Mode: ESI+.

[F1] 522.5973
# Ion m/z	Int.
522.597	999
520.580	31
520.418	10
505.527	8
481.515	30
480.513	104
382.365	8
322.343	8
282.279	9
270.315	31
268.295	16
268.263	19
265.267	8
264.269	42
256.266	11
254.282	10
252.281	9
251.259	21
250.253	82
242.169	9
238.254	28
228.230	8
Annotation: Best ion formula, uncertain: C36H76N+. Elutes at 737 s.

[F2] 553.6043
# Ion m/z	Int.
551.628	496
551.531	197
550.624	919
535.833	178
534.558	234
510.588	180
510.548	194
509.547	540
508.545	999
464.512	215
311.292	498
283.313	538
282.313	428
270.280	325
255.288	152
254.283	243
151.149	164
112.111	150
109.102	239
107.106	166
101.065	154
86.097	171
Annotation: Best ion formula, uncertain: C36H77N2O+. Another ion of the same compound would help confirm this. Much of the strong signal is not assigned to this ion. Elutes at 765 s.

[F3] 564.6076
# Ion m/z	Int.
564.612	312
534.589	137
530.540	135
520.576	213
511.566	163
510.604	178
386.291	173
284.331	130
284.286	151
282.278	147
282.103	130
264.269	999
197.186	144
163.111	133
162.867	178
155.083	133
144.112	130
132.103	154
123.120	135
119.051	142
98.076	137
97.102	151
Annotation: Best ion formula, uncertain: C38H78NO+. Much of the strong signal is not assigned to this ion. Elutes at 751 s.

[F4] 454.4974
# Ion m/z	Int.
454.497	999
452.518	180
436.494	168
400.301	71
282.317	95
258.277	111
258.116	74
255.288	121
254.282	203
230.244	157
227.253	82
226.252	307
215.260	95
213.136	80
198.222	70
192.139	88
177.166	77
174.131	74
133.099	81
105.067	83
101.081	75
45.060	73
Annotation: Best ion formula, uncertain: C30H64NO+. Elutes at 788 s.

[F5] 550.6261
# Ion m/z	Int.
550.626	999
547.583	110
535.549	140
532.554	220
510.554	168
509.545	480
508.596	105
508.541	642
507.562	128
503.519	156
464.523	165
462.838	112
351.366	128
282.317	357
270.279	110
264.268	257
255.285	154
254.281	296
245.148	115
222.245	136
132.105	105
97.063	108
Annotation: Best ion formula, uncertain: C38H80N+. This scan alone may not settle the call. Much of the strong signal is not assigned to this ion. Elutes at 740 s.

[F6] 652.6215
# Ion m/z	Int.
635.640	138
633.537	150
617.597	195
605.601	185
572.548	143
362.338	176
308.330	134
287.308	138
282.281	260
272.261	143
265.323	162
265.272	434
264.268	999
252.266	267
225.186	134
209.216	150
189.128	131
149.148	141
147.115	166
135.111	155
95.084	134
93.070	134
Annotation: Probably Cer 41:1;O3, C41H81NO4, as [M+H]+. Much of the strong signal is not assigned to this ion. Elutes at 722 s.

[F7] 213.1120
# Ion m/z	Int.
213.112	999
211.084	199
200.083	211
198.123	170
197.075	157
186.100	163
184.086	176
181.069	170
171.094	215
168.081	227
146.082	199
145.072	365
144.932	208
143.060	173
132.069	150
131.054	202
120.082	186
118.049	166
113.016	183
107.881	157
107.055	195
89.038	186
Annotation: Neutral losses: HCN to 186.100. Fragments with one fitting formula: 146.082 C6H12NO3+, 143.060 C9H7N2+. Formula: undetermined. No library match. Elutes at 720 s.

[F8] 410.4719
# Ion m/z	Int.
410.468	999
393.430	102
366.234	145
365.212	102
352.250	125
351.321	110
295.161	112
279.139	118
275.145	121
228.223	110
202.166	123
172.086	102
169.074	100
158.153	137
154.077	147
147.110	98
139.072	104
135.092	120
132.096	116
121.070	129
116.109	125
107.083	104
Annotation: Best ion formula, uncertain: C28H60N+. Much of the strong signal is not assigned to this ion. Elutes at 756 s.

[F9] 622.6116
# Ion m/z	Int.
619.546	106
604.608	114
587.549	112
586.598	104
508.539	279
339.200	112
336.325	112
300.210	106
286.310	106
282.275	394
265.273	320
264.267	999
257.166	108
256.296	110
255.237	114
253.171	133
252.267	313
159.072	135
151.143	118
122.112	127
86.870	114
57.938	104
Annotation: C40H80NO3+; most likely C40H79NO3 as [M+H]+. No structure assigned. Much of the strong signal is not assigned to this ion. Elutes at 745 s.

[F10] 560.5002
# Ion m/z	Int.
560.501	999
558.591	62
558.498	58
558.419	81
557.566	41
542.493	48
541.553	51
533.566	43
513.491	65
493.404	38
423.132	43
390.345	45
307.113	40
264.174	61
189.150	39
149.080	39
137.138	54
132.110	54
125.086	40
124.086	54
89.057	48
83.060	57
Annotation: Ion formula C34H67NNaO3+; adduct and structure open. Another ion of the same compound would help confirm this. Elutes at 780 s.

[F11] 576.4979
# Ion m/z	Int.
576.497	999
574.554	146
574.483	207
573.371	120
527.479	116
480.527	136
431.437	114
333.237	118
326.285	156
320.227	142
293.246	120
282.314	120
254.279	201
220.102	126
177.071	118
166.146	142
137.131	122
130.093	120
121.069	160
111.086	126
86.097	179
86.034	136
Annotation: Ion formula C34H67NNaO4+; adduct and structure open. Another ion of the same compound would help confirm this. Elutes at 732 s.

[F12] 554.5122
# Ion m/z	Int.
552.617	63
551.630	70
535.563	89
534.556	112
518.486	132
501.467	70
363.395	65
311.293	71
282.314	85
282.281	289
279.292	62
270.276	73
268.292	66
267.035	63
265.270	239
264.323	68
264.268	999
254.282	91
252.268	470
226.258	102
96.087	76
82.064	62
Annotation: Probably Cer 34:1;O3, C34H67NO4, as [M+H]+. Elutes at 729 s.
Annotated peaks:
82.064 = C5H8N+
252.268 = C17H34N+
254.282 = C17H36N+
264.268 = C18H34N+
282.314 = C19H40N+
311.293 = C20H39O2+
501.467 = C34H61O2+ (loss of 2 H2O + NH3)

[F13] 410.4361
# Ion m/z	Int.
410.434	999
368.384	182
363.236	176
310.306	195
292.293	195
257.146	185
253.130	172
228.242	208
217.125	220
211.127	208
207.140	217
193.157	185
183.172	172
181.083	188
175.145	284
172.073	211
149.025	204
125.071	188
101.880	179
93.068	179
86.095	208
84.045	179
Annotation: Best ion formula, uncertain: C27H56NO+. This scan alone may not settle the call. Much of the strong signal is not assigned to this ion. Elutes at 726 s.

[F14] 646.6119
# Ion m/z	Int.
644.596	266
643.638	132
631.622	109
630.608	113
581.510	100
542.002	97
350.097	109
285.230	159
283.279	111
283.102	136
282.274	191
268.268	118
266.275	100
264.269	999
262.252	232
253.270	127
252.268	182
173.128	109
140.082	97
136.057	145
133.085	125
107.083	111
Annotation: Probably Cer 42:3;O2, C42H79NO3, as [M+H]+. Elutes at 777 s.

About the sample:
Source given for the study: Pseudomonas aeruginosa group
Instrument: maXis
Material: sputum culture in artificial CF medium
Setting: pH 8
Project: WinCF pH Experiments
